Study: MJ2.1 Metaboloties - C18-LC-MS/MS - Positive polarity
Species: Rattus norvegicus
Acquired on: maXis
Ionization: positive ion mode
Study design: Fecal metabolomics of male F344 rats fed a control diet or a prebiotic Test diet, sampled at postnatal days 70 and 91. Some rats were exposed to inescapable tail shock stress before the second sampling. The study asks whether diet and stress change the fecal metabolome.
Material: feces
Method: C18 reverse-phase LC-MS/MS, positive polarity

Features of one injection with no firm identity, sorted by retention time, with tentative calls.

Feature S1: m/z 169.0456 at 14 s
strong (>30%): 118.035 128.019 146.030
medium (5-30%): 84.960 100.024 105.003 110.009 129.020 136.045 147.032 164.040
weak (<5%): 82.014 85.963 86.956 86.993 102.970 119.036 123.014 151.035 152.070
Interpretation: Reads as magnesium adduct ion (MgC5H9N2O3+).

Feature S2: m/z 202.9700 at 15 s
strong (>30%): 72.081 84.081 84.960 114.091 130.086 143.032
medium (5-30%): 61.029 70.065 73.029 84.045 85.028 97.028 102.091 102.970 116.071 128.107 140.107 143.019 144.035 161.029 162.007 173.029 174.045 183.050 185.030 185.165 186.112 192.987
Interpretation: Unknown.

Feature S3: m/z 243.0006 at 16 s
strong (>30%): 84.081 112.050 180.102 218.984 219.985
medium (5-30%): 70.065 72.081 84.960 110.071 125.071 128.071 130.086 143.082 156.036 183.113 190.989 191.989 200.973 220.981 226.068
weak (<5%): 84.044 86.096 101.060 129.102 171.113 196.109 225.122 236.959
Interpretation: Unassigned.

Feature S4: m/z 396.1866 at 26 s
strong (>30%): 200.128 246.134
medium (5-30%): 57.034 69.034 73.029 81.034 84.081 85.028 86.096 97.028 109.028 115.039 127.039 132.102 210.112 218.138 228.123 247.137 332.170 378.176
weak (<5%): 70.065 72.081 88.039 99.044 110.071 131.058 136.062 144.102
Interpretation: C16H30NO10+; most likely C16H29NO10 as [M+H]+. No structure assigned.
Peaks: 378.176 C16H28NO9+; 332.170 C15H26NO7+; 246.134 C11H20NO5+; 228.123 C11H18NO4+; 218.138 C10H20NO4+; 210.112 C11H16NO3+; 200.128 C10H18NO3+; 144.102 C7H14NO2+; 132.102 C6H14NO2+; 127.039 C6H7O3+; 115.039 C5H7O3+; 109.028 C6H5O2+; 99.044 C5H7O2+; 97.028 C5H5O2+; 86.096 C5H12N+; 85.028 C4H5O2+; 84.081 C5H10N+; 81.034 C5H5O+; 73.029 C3H5O2+; 69.034 C4H5O+; 57.034 C3H5O+

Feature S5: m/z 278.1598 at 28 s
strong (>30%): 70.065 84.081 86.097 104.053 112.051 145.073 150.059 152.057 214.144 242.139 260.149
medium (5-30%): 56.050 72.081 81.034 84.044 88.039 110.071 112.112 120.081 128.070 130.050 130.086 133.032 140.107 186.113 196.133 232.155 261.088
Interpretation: Ion formula probably C12H24NO6+.
Peaks: 260.149 C12H22NO5+; 242.139 C12H20NO4+; 232.155 C11H22NO4+; 214.144 C11H20NO3+; 196.133 C11H18NO2+; 186.113 C9H16NO3+; 140.107 C8H14NO+; 130.086 C6H12NO2+; 130.050 C5H8NO3+; 128.070 C6H10NO2+; 120.081 C8H10N+; 112.112 C7H14N+; 88.039 C3H6NO2+; 86.097 C5H12N+; 84.081 C5H10N+; 84.044 C4H6NO+; 81.034 C5H5O+; 72.081 C4H10N+; 70.065 C4H8N+; 56.050 C3H6N+

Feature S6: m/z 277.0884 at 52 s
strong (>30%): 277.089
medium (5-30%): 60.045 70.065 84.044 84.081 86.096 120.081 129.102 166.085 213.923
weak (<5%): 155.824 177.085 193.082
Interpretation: Fragments with one fitting formula: 70.065 C4H8N+, 60.045 C2H6NO+. Commonly read as 70.065 (proline immonium), though other structures fit.

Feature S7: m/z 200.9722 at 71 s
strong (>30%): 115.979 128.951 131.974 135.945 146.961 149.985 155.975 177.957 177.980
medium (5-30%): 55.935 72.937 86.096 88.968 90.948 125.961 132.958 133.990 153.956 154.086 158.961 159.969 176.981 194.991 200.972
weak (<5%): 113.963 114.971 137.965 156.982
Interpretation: Reads as iron adduct ion (FeC5H7NO4+). This scan alone may not settle the call.

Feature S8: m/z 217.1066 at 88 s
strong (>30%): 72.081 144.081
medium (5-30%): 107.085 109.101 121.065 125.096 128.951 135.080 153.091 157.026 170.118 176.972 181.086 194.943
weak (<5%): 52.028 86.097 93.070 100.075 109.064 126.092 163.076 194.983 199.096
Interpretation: Ion formula probably C10H17O5+. Another ion of the same compound would help confirm this. Much of the strong signal is not assigned to this ion.

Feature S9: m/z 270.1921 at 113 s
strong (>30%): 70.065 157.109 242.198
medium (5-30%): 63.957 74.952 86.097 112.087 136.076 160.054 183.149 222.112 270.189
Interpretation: Ion formula probably C12H24N5O2+.
Peaks: 270.189 precursor; 242.198 C11H24N5O+; 183.149 C10H19N2O+; 157.109 C6H13N4O+; 136.076 C8H10NO+; 112.087 C5H10N3+; 86.097 C5H12N+; 70.065 C4H8N+
Possible structures (probability): cyclo(L-Leu-Arg), CC(C)CC1NC(=O)C(CCCNC(=N)N)NC1=O as [M+H]+, p=0.08; CCC(C)C(NC(=O)C(N)CCCN=C(N)N)C(=O)O as [M+H-H2O]+, p=0.05; none of these, p=0.87

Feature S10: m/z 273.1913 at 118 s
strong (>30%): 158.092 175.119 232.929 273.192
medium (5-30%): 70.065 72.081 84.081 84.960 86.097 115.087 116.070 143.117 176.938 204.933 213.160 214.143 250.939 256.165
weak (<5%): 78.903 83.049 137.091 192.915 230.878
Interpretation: Mass differences fit NH3 to 256.165. Fragments with one fitting formula: 158.092 C6H12N3O2+, 116.070 C5H10NO2+, 115.087 C5H11N2O+, 86.097 C5H12N+, 84.081 C5H10N+, 72.081 C4H10N+, 70.065 C4H8N+. Commonly read as 86.097 (leucine or isoleucine immonium), 70.065 (proline immonium), though other structures fit.

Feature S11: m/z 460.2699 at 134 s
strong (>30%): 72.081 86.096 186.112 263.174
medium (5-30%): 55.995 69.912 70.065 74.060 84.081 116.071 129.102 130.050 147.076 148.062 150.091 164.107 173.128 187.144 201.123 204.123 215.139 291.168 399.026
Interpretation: Fragments with one fitting formula: 164.107 C10H14NO+, 150.091 C9H12NO+, 148.062 C6H6N5+, 147.076 C5H11N2O3+, 130.050 C5H8NO3+, 129.102 C6H13N2O+, 116.071 C5H10NO2+, 86.096 C5H12N+, 84.081 C5H10N+, 74.060 C3H8NO+, 72.081 C4H10N+, 70.065 C4H8N+. Commonly read as 86.096 (leucine or isoleucine immonium), though other structures fit.

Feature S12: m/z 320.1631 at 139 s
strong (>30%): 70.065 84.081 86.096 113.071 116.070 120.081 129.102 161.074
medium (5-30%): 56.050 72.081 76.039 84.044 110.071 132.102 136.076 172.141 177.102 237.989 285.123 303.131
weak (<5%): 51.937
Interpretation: Ion formula probably C13H26N3O4S+.
Peaks: 177.102 C10H13N2O+; 161.074 C6H13N2OS+; 136.076 C8H10NO+; 132.102 C6H14NO2+; 129.102 C6H13N2O+; 120.081 C8H10N+; 116.070 C5H10NO2+; 113.071 C5H9N2O+; 110.071 C5H8N3+; 86.096 C5H12N+; 84.081 C5H10N+; 84.044 C4H6NO+; 76.039 C2H6NO2+; 72.081 C4H10N+; 70.065 C4H8N+; 56.050 C3H6N+
Possible structures for C13H25N3O4S [M+H]+ (probability): Gly-Met-Ile, CCC(C)C(NC(=O)C(CCSC)NC(=O)CN)C(=O)O, p=0.12; none of these, p=0.88

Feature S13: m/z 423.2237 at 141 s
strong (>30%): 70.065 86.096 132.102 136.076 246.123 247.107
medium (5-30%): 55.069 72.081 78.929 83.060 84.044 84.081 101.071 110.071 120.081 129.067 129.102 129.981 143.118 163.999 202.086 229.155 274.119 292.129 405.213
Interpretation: Tentatively Gln-Tyr-Ile, CCC(C)C(NC(=O)C(Cc1ccc(O)cc1)NC(=O)C(N)CCC(N)=O)C(=O)O or a related isomer (C20H30N4O6, [M+H]+).
Peaks: 405.213 C20H29N4O5+; 292.129 C14H18N3O4+; 274.119 C14H16N3O3+; 247.107 C13H15N2O3+; 246.123 C13H16N3O2+; 229.155 C11H21N2O3+; 202.086 C12H12NO2+; 143.118 C7H15N2O+; 136.076 C8H10NO+; 132.102 C6H14NO2+; 129.102 C6H13N2O+; 129.067 C5H9N2O2+; 120.081 C8H10N+; 110.071 C5H8N3+; 101.071 C4H9N2O+; 86.096 C5H12N+; 84.081 C5H10N+; 84.044 C4H6NO+; 83.060 C4H7N2+; 72.081 C4H10N+; 70.065 C4H8N+
Possible structures for C20H30N4O6 [M+H]+ (probability): Gln-Tyr-Leu, CC(C)CC(NC(=O)C(Cc1ccc(O)cc1)NC(=O)C(N)CCC(N)=O)C(=O)O, p=0.17; Gln-Tyr-Ile, CCC(C)C(NC(=O)C(Cc1ccc(O)cc1)NC(=O)C(N)CCC(N)=O)C(=O)O, p=0.14; none of these, p=0.69

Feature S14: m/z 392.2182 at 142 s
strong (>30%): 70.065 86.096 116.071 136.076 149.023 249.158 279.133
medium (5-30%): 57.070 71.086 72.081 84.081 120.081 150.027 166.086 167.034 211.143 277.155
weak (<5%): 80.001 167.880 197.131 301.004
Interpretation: Tentatively Tyr-Leu-Pro, CC(C)CC(NC(=O)C(N)Cc1ccc(O)cc1)C(=O)N1CCCC1C(=O)O or a related isomer (C20H29N3O5, [M+H]+).
Peaks: 279.133 C14H19N2O4+; 277.155 C15H21N2O3+; 211.143 C11H19N2O2+; 167.034 C8H7O4+; 166.086 C9H12NO2+; 149.023 C8H5O3+; 136.076 C8H10NO+; 120.081 C8H10N+; 116.071 C5H10NO2+; 86.096 C5H12N+; 84.081 C5H10N+; 72.081 C4H10N+; 71.086 C5H11+; 70.065 C4H8N+; 57.070 C4H9+

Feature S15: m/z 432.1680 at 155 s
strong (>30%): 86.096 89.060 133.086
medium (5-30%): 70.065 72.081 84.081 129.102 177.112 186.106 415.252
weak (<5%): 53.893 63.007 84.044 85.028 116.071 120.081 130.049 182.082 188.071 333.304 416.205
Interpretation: Fragments with one fitting formula: 133.086 C6H13O3+, 129.102 C6H13N2O+, 89.060 C4H9O2+, 86.096 C5H12N+, 84.081 C5H10N+, 72.081 C4H10N+, 70.065 C4H8N+. Commonly read as 133.086 (polyethylene glycol unit), 89.060 (polyethylene glycol unit), 86.096 (leucine or isoleucine immonium), though other structures fit.

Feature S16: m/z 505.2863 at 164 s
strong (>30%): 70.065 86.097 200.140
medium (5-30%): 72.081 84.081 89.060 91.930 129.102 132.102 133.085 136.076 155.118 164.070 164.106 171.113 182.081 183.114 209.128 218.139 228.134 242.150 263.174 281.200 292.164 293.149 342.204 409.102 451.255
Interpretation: Mass differences fit 3 H2O to 451.255. Fragments with one fitting formula: 171.113 C8H15N2O2+, 155.118 C8H15N2O+, 136.076 C8H10NO+, 132.102 C6H14NO2+, 89.060 C4H9O2+, 86.097 C5H12N+, 84.081 C5H10N+, 72.081 C4H10N+, 70.065 C4H8N+. Commonly read as 89.060 (polyethylene glycol unit), 86.097 (leucine or isoleucine immonium), 70.065 (proline immonium), though other structures fit. Candidate ion formulas, none certain: C22H41N4O9+ (score 0.15, explains 93%).

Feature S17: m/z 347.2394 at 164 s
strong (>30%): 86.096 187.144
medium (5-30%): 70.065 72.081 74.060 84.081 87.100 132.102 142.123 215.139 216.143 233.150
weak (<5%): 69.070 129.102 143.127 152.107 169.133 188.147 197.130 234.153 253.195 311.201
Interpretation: Fragments with one fitting formula: 142.123 C8H16NO+, 132.102 C6H14NO2+, 86.096 C5H12N+, 84.081 C5H10N+, 74.060 C3H8NO+, 72.081 C4H10N+, 70.065 C4H8N+. Commonly read as 86.096 (leucine or isoleucine immonium), though other structures fit.

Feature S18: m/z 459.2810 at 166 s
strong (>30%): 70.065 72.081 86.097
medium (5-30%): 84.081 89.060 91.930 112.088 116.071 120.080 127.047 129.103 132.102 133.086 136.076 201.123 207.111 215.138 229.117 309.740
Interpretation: Fragments with one fitting formula: 136.076 C8H10NO+, 133.086 C6H13O3+, 132.102 C6H14NO2+, 129.103 C6H13N2O+, 120.080 C8H10N+, 116.071 C5H10NO2+, 89.060 C4H9O2+, 86.097 C5H12N+, 84.081 C5H10N+, 72.081 C4H10N+, 70.065 C4H8N+. Commonly read as 89.060 (polyethylene glycol unit), 86.097 (leucine or isoleucine immonium), 70.065 (proline immonium), though other structures fit.

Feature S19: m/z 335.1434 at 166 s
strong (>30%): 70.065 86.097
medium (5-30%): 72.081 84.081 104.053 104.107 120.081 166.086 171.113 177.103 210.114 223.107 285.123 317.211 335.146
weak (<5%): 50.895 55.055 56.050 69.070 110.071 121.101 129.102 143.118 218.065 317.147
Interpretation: Fragments with one fitting formula: 171.113 C8H15N2O2+, 120.081 C8H10N+, 104.107 C5H14NO+, 86.097 C5H12N+, 84.081 C5H10N+, 72.081 C4H10N+, 70.065 C4H8N+. Commonly read as 120.081 (phenylalanine immonium), 86.097 (leucine or isoleucine immonium), 70.065 (proline immonium), though other structures fit.
